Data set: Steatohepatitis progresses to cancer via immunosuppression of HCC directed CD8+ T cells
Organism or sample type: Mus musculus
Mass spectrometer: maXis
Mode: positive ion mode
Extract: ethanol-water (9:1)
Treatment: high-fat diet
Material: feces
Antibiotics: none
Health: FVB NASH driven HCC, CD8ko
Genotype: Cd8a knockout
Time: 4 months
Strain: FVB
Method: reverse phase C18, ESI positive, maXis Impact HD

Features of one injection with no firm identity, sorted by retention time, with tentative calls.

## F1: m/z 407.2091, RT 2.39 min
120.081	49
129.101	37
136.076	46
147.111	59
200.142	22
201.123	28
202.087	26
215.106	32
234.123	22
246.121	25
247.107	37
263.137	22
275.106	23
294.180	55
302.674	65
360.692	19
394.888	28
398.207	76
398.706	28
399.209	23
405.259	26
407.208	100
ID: By mass alone: 136.076 C8H10NO+, 120.081 C8H10N+. Possible markers: 136.076 (tyrosine immonium), 120.081 (phenylalanine immonium). No formula scored well. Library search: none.

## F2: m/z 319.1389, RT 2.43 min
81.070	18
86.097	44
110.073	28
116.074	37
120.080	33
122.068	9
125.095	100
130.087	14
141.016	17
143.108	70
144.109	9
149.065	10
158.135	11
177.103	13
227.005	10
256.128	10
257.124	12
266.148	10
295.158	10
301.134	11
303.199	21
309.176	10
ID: Mass differences fit C6H8O6 to 143.108. By mass alone: 130.087 C6H12NO2+, 81.070 C6H9+. No formula scored well. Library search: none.

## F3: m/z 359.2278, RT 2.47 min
86.095	24
100.074	4
116.071	40	C5H10NO2+
120.080	64	C8H10N+
131.047	5
141.103	9	C7H13N2O+
155.117	13	C8H15N2O+
183.112	12	C9H15N2O2+
200.139	44	C9H18N3O2+
201.133	7
202.122	6	C13H16NO+
221.130	12
228.132	56
229.107	6	C11H17O5+
229.151	14
230.119	14
247.144	100	C14H19N2O2+
263.140	44	C14H19N2O3+ (C2H12N2O2 lost)
310.686	5
345.183	11
352.190	4
359.231	26	precursor
ID: Tentative composition C16H31N4O5+.

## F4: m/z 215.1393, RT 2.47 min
84.045	4
91.053	5	C7H7+
109.090	5
136.122	4
137.093	7
138.099	3
145.003	4
154.090	3
154.123	63	C9H16NO+ (CH3NO2 lost)
155.125	15
162.117	5
165.068	5
172.134	100	C9H18NO2+ (HNCO lost)
173.120	4
173.143	8
174.069	3
180.102	7	C10H14NO2+ (H2O + NH3 lost)
191.019	3
197.126	8
199.135	3
202.061	5
215.139	14	precursor
ID: C10H19N2O3+; most likely C10H18N2O3 as [M+H]+. No structure assigned. A better scan would help confirm this.
Structure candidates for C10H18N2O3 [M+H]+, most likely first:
  0.21 Dethiobiotin, CC1NC(=O)NC1CCCCCC(=O)O
  0.79 other

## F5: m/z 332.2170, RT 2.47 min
86.096	16	C5H12N+
87.103	5
116.071	6	C5H10NO2+
120.081	10	C8H10N+
136.074	10
149.060	5	C9H9O2+
155.112	6
171.151	13
173.129	100	C8H17N2O2+
174.130	9
181.108	5	C7H17O5+
183.115	6
197.097	6
199.141	14
201.124	80	C9H17N2O3+
202.120	10
227.146	6
231.170	6	C11H23N2O3+
297.115	13
299.122	7
325.165	6
332.218	18	precursor
ID: C15H30N3O5+; most likely C15H29N3O5 as [M+H]+. No structure assigned. A better scan would help confirm this.
Structure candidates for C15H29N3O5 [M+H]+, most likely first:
  0.14 Ser-Leu-Leu, CC(C)CC(NC(=O)C(CC(C)C)NC(=O)C(N)CO)C(=O)O
  0.10 Ser-Ile-Ile, CCC(C)C(NC(=O)C(NC(=O)C(N)CO)C(C)CC)C(=O)O
  0.08 Ser-Ile-Leu, CCC(C)C(NC(=O)C(N)CO)C(=O)NC(CC(C)C)C(=O)O
  0.05 Ser-Leu-Ile, CCC(C)C(NC(=O)C(CC(C)C)NC(=O)C(N)CO)C(=O)O
  0.05 Thr-Val-Leu, CC(C)CC(NC(=O)C(NC(=O)C(N)C(C)O)C(C)C)C(=O)O
  0.58 other

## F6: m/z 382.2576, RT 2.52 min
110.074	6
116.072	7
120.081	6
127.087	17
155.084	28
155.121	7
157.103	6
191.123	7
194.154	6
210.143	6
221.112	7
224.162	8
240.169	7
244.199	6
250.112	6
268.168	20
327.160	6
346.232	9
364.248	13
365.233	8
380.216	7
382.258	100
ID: Mass differences fit H2O to 364.248. By mass alone: 120.081 C8H10N+. Possible markers: 120.081 (phenylalanine immonium). No formula scored well. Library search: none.

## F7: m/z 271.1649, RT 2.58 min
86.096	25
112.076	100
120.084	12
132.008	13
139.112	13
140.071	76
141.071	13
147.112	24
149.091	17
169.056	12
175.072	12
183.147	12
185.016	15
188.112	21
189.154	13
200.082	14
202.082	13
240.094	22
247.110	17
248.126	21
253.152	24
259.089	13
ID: C13H23N2O4+; most likely C13H22N2O4 as [M+H]+. No structure assigned.

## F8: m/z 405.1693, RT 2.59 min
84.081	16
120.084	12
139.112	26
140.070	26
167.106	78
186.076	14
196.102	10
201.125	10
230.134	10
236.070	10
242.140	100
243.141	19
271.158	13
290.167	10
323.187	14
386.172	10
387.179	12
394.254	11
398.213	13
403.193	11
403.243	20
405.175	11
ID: By mass alone: 140.070 C7H10NO2+, 84.081 C5H10N+. Possible markers: 84.081 (lysine or pipecolate immonium). No formula scored well. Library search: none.

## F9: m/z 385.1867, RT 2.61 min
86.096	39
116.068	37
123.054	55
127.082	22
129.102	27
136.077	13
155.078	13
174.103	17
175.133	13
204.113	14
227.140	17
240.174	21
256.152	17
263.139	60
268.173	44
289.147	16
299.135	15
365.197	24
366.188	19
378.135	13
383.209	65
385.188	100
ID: By mass alone: 129.102 C6H13N2O+, 86.096 C5H12N+. Possible markers: 86.096 (leucine or isoleucine immonium). No formula scored well. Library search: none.

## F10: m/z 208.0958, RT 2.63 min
84.042	6
84.963	7
110.034	5
118.063	8
120.080	100	C8H10N+ phenylalanine immonium
124.078	7
125.988	9
145.048	5
151.042	10
154.045	5
162.009	20
162.089	14
166.083	37
167.065	9
193.042	6
196.112	7
206.056	6
208.097	21	precursor
ID: [M+H]+ of C11H13NO3, probably N-acetylphenylalanine, CC(=O)NC(Cc1ccccc1)C(=O)O. Likely class: Carboxylic acids and derivatives. A better scan would help confirm this.
Structure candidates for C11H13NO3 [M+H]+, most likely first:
  0.86 N-acetylphenylalanine, CC(=O)NC(Cc1ccccc1)C(=O)O
  0.14 other

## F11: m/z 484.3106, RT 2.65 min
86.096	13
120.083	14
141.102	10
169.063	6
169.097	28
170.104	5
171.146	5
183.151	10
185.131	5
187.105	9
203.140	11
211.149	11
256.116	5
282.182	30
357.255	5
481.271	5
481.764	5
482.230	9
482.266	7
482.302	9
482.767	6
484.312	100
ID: By mass alone: 169.097 C8H13N2O2+, 141.102 C7H13N2O+, 86.096 C5H12N+. Possible markers: 86.096 (leucine or isoleucine immonium). No formula scored well. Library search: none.

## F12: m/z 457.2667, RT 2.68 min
86.095	31
116.068	17
136.077	21
159.041	13	C5H7N2O4+
200.139	12	C9H18N3O2+
215.138	100	C10H19N2O3+
216.145	17
217.129	14	C8H17N4O3+
228.130	17
239.087	12	C7H15N2O7+
242.150	11	C11H20N3O3+
243.134	28	C11H19N2O4+
255.135	14
268.093	12	C11H14N3O5+
296.170	14	C12H26NO7+
342.201	62
343.199	12
453.218	14
454.261	14
455.238	24
455.269	24
457.263	30	precursor
ID: Tentative composition C21H37N4O7+. A better scan would help confirm this.

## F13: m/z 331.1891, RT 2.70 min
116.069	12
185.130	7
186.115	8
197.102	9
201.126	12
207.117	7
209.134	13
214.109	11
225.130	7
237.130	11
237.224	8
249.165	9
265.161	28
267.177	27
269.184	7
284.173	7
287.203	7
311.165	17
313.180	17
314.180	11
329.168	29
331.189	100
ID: Composition C20H27O4+; not identified further. A better scan would help confirm this.

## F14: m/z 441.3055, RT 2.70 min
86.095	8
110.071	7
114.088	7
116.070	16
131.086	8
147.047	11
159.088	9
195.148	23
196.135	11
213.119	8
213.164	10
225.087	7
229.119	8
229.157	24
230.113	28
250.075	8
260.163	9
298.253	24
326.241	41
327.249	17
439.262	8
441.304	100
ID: By mass alone: 116.070 C5H10NO2+, 110.071 C5H8N3+. Possible markers: 110.071 (histidine immonium). No formula scored well. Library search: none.

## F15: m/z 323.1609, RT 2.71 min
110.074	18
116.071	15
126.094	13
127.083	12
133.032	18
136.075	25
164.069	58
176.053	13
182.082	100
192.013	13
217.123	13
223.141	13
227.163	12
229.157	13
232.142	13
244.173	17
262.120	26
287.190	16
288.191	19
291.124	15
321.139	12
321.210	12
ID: Tentative composition C16H23N2O5+. A better scan would help confirm this.
